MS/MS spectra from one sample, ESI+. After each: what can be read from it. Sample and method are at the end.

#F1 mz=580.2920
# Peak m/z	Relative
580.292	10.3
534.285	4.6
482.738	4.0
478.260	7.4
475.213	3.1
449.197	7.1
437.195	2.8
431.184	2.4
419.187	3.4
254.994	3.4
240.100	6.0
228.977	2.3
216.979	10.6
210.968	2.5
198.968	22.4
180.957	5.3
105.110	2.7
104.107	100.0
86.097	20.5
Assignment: Low-mass fragments fit 104.107 C5H14NO+, 86.097 C5H12N+. Eluted at 6.2 min.

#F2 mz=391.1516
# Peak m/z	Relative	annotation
391.152	100.0	precursor
271.093	1.1
167.034	3.6	C8H7O4+
149.023	36.4	C8H5O3+
90.977	2.2
71.086	5.1	C5H11+
57.070	3.3	C4H9+
Assignment: Ion formula probably C22H24NaO5+. This ion alone may not settle the call. Eluted at 6.2 min.

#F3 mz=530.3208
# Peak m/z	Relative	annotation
530.321	9.7	precursor
483.248	2.3
472.256	3.0
471.248	37.5	C22H41NaO7P+
325.273	4.6	C20H37O3+
195.003	2.2
146.982	18.6	C2H5NaO4P+
105.111	2.2
104.107	100.0	C5H14NO+
86.097	17.7	C5H12N+
81.070	2.2
72.081	4.8	C4H10N+
62.061	2.2
Assignment: Tentatively the lipid LPC 17:1 (C25H50NO7P, [M+Na]+). Eluted at 6.2 min.

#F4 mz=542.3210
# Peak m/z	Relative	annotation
542.322	10.1	precursor
484.251	5.1
483.248	38.0	C23H41NaO7P+
337.273	4.1	C21H37O3+
146.982	20.7	C2H5NaO4P+
105.110	2.4
104.107	100.0	C5H14NO+
86.096	15.5	C5H12N+
Assignment: Likely formula C26H50NO7P ([M+Na]+, ion C26H50NNaO7P+). Eluted at 6.2 min.

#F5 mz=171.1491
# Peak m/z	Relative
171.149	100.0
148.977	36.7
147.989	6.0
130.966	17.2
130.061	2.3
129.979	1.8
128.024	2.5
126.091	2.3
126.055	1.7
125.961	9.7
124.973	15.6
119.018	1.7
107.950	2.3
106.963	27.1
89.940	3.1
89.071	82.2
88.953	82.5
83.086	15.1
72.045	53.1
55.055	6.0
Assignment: Likely formula C9H18N2O ([M+H]+, ion C9H19N2O+). Eluted at 6.2 min.

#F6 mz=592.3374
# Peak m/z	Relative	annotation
592.336	3.7	precursor
534.266	3.9
533.264	22.0	C27H43NaO7P+
146.982	18.0	C2H5NaO4P+
105.110	3.0
104.107	100.0	C5H14NO+
86.096	17.1	C5H12N+
Assignment: Tentatively the lipid LPC 22:5 (C30H52NO7P, [M+Na]+). Eluted at 6.2 min.

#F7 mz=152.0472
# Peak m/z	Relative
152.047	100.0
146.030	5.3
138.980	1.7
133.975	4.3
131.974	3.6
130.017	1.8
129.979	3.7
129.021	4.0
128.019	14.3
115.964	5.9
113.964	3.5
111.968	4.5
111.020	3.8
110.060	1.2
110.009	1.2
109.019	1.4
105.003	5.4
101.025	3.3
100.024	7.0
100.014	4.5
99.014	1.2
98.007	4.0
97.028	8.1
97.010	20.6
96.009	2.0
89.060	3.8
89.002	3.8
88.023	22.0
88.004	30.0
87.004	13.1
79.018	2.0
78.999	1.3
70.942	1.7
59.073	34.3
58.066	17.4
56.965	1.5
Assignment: Low-mass fragments fit 97.028 C5H5O2+, 89.060 C4H9O2+, 79.018 C5H3O+, 58.066 C3H8N+. Eluted at 6.2 min.

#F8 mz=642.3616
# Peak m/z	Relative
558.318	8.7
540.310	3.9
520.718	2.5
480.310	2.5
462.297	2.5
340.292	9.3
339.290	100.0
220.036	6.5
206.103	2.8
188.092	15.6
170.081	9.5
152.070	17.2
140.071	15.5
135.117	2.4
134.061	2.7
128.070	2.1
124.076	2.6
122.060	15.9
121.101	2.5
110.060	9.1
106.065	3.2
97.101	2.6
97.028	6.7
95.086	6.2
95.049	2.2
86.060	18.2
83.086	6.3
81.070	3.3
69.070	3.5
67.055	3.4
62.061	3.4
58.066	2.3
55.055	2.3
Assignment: Low-mass fragments fit 170.081 C8H12NO3+, 152.070 C8H10NO2+, 140.071 C7H10NO2+, 122.060 C7H8NO+, 110.060 C6H8NO+, 97.028 C5H5O2+, 95.086 C7H11+, 86.060 C4H8NO+, 83.086 C6H11+. Eluted at 6.2 min.

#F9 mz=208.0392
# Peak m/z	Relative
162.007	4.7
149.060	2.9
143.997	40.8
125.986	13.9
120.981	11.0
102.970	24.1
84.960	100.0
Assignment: Reads as calcium adduct ion (CaC7H10N3O2+). Eluted at 6.2 min.

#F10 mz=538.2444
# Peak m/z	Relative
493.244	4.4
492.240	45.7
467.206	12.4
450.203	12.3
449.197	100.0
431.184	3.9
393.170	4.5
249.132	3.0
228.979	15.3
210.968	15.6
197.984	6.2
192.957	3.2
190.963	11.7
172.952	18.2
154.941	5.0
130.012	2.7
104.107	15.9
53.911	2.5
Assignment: Losses from the precursor: CH2O2 to 492.240. Low-mass fragments fit 104.107 C5H14NO+. Eluted at 6.2 min.

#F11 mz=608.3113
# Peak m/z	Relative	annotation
549.243	11.7
290.325	2.6
244.269	2.8
184.073	31.4
117.959	2.3
104.107	100.0	C5H14NO+
92.870	2.3
86.096	18.2	C5H12N+
60.081	3.1
Assignment: Probably LPC 22:5, C30H52NO7P, as [M+K]+. This ion alone may not settle the call. Eluted at 6.2 min.

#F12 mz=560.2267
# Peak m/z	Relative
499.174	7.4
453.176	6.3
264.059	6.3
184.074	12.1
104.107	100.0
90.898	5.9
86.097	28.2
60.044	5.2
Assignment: Low-mass fragments fit 104.107 C5H14NO+, 86.097 C5H12N+. Eluted at 6.2 min.

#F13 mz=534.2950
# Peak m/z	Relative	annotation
534.294	6.0	precursor
475.222	12.5	C21H41KO7P+
184.073	3.9
104.107	100.0	C5H14NO+
86.097	17.6	C5H12N+
Assignment: Probably LPC 16:0, C24H50NO7P, as [M+K]+. Eluted at 6.3 min.

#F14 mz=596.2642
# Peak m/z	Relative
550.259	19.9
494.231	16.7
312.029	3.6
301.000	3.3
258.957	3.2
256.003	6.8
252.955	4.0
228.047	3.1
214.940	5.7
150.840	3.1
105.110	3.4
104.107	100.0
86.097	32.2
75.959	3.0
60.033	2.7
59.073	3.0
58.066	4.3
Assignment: Losses from the precursor: CH2O2 to 550.259. Low-mass fragments fit 104.107 C5H14NO+, 86.097 C5H12N+. Eluted at 6.3 min.

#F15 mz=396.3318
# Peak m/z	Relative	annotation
380.309	2.7
379.306	20.3	C20H43O6+
273.242	2.2
239.149	13.6	C10H23O6+
229.216	5.0
195.123	2.5
185.190	2.4
177.112	9.5	C8H17O4+
151.097	3.6
141.164	2.6
133.086	46.2	C6H13O3+
107.070	3.1
99.117	2.6
90.063	2.4
89.060	100.0	C4H9O2+
85.101	25.5	C6H13+
83.086	2.9
73.065	4.9	C4H9O+
71.086	24.3	C5H11+
57.070	19.1	C4H9+
Assignment: [M+NH4]+ of C20H42O6; a weak lead is 2-[2-[2-[2-(2-decoxyethoxy)ethoxy]ethoxy]ethoxy]ethanol, CCCCCCCCCCOCCOCCOCCOCCOCCO or something close to it. Eluted at 6.3 min.
Chance of each structure for C20H42O6 [M+NH4]+: 2-[2-[2-[2-(2-decoxyethoxy)ethoxy]ethoxy]ethoxy]ethanol, CCCCCCCCCCOCCOCCOCCOCCOCCO, p=53%; CCCCC(C)CCCCOCCOCCOCCOCCOCCO, p=6%; CCCCCCC(C)CCOCCOCCOCCOCCOCCO, p=5%; CC(C)CCCCCCCOCCOCCOCCOCCOCCO, p=4%; CCCCCC(C)CCCOCCOCCOCCOCCOCCO, p=4%; other, p=28%

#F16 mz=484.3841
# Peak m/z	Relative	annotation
467.357	10.5	C24H51O8+
447.346	3.6
327.201	5.6	C14H31O8+
273.242	4.7
229.216	7.0	C14H29O2+
221.139	2.1
185.190	2.8
177.112	14.9	C8H17O4+
141.164	4.0
133.086	50.7	C6H13O3+
117.091	4.4	C6H13O2+
107.070	2.5
99.117	3.4
90.063	2.2
89.060	100.0	C4H9O2+
87.044	3.3
85.101	28.0	C6H13+
83.086	3.1
73.065	7.2	C4H9O+
71.086	24.0	C5H11+
57.070	20.3	C4H9+
Assignment: [M+NH4]+ of C24H50O8; a weak lead is CCCCCCCCCCOCCOCCOCCOCCOCCOCCOCCO or something close to it. Class: Organooxygen compounds. Eluted at 6.3 min.
Chance of each structure for C24H50O8 [M+NH4]+: CCCCCCCCCCOCCOCCOCCOCCOCCOCCOCCO, p=68%; other, p=32%
